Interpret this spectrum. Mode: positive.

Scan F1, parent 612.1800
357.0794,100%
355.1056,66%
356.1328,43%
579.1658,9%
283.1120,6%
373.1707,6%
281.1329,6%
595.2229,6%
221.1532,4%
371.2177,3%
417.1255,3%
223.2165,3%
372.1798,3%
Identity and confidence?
Likely siloxane background ion. A better scan would help confirm this. Elutes at 1243 s.

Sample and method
MS platform: LTQ Velos ETD
This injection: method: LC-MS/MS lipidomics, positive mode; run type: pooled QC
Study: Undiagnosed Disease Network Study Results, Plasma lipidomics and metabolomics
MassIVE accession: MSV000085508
